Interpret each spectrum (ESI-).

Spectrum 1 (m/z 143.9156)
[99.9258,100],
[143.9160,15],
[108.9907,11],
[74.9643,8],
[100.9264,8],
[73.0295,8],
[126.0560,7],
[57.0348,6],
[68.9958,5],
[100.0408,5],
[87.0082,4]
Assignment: Mass differences fit CO2 to 99.9258. Eluted at 372 s. Collision energy 30.

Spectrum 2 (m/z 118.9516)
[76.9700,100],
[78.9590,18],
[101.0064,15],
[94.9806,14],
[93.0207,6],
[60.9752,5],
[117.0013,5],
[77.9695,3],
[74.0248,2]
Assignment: Reads as inorganic or metal-containing ion. The spectrum may be mixed. Eluted at 355 s. Collision energy 30.

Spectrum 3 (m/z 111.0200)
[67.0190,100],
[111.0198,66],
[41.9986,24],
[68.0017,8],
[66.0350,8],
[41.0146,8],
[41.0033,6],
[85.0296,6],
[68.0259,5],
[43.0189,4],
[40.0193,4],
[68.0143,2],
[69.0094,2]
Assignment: C4H3N2O2-; most likely C4H4N2O2 as [M-H]-. No structure assigned. The spectrum may be mixed. Eluted at 357 s. Collision energy 30.

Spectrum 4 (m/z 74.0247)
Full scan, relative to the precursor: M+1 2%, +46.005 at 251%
[74.0248,100] C2H4NO2- (precursor),
[57.9935,6] CNO2- (loss of CH4),
[58.0061,3],
[41.9986,2] CNO- (loss of CH4O),
[65.2059,2],
[47.5193,1],
[43.2269,1]
Assignment: C2H4NO2-; most likely C2H5NO2 as [M-H]-. No structure assigned. Eluted at 363 s. Collision energy 30.
Structure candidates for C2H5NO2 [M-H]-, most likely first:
Acetohydroxamic acid, CC(=O)NO: 15%
Glycine, NCC(=O)O: 8%
something else: 77%

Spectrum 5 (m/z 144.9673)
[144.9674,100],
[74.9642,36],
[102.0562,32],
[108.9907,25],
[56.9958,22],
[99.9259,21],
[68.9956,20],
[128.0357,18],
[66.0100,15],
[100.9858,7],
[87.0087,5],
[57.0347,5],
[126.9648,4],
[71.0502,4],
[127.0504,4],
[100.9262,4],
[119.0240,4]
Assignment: Tentatively 3-chloro-1,1,1-trifluoropropan-2-one, O=C(CCl)C(F)(F)F (C3H2ClF3O, [M-H]-). The spectrum may be mixed. Eluted at 371 s. Collision energy 30.

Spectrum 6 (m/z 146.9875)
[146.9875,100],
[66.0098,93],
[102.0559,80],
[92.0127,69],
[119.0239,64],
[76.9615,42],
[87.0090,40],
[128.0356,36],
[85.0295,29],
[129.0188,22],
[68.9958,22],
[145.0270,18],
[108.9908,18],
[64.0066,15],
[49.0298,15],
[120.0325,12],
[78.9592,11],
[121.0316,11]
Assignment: Small ions: 87.0090 C3H3O3-. The spectrum may be mixed. Eluted at 366 s. Collision energy 30.

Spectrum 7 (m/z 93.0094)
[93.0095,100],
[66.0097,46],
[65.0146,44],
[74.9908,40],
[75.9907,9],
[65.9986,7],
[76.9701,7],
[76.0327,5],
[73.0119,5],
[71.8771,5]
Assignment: C4HN2O-; most likely C4H2N2O as [M-H]-. No structure assigned. The spectrum may be mixed. Eluted at 369 s. Collision energy 30.

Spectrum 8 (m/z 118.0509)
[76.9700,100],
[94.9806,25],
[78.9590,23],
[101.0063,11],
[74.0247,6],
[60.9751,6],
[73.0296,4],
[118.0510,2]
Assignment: Tentative composition C4H8NO3-. Much of the strong signal is not assigned to this ion. The spectrum may be mixed. Eluted at 353 s. Collision energy 30.

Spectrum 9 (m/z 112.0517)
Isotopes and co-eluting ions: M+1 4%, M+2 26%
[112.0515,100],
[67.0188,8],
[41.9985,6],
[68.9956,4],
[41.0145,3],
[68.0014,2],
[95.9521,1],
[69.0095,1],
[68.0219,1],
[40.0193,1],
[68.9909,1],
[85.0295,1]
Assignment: C4H6N3O-; most likely C4H7N3O as [M-H]-. No structure assigned. Eluted at 357 s. Collision energy 30.

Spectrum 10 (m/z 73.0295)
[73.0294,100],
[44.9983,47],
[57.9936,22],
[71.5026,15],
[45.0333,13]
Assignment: Ion formula C3H5O2-; adduct and structure open. The spectrum may be mixed. Eluted at 362 s. Collision energy 30.

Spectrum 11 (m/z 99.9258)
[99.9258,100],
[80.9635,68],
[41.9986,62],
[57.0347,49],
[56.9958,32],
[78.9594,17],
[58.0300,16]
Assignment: No annotation. The spectrum may be mixed. Eluted at 374 s. Collision energy 30.

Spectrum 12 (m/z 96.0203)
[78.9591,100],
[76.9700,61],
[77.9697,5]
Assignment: Reads as inorganic or metal-containing ion. The spectrum may be mixed. Eluted at 369 s. Collision energy 30.

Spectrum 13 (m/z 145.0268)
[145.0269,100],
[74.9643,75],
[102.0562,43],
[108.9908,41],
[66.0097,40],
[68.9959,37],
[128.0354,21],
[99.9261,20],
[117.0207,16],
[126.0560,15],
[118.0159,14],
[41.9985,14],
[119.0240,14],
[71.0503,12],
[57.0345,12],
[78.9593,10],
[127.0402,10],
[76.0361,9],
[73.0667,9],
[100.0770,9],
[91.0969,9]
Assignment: Small ions: 57.0345 C3H5O-. The spectrum may be mixed. Eluted at 362 s. Collision energy 30.

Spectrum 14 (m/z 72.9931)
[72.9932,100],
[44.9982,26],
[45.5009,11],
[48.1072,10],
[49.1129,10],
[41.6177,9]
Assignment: Ion formula C2HO3-; adduct and structure open. This scan alone may not settle the call. The spectrum may be mixed. Eluted at 372 s. Collision energy 30.

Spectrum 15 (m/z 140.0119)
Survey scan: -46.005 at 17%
[78.9590,100] CClO2- (loss of C2H7NO),
[113.9348,9],
[140.0115,7] C3H7ClNO3- (precursor),
[94.9812,3],
[96.9766,2],
[41.9987,2]
Assignment: Tentative composition C3H7ClNO3-. Another ion of the same compound would help confirm this. Eluted at 356 s. Collision energy 30.

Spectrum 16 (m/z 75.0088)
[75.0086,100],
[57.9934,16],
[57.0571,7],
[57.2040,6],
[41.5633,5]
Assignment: Tentative composition C2H3O3-. This scan alone may not settle the call. The spectrum may be mixed. Eluted at 365 s. Collision energy 30.

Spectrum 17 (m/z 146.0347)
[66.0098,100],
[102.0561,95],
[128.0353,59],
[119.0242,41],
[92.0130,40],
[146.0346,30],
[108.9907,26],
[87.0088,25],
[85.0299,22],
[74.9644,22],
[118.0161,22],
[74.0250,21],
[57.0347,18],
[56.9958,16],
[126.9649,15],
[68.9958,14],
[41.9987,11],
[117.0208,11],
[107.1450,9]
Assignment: Mass differences fit HCN to 119.0242. Small ions: 87.0088 C3H3O3-, 85.0299 C4H5O2-, 74.0250 C2H4NO2-. Possible markers: 74.0250 (glycinate). The spectrum may be mixed. Eluted at 372 s. Collision energy 30.

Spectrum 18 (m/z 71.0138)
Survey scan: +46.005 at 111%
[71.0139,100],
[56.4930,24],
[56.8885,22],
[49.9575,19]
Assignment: Ion formula C3H3O2-; adduct and structure open. Possibly formed in the source. Eluted at 360 s. Collision energy 30.

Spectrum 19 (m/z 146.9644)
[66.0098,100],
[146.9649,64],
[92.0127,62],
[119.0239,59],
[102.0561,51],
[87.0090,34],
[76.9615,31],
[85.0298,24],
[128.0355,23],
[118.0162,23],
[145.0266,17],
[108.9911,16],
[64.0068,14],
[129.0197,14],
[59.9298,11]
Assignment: Tentative composition C3HClF3O-. The selected precursor is its M+2 isotope peak. The spectrum may be mixed. Eluted at 361 s. Collision energy 30.

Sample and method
Mass spectrometer: Thermo Orbitrap Exploris 120
Run type: pooled QC
This injection: chromatography: HILIC; ACQUITY UPLC BEH Amide (150 x 2.1 mm, 1.7 μm); material: Tumor cells
Study: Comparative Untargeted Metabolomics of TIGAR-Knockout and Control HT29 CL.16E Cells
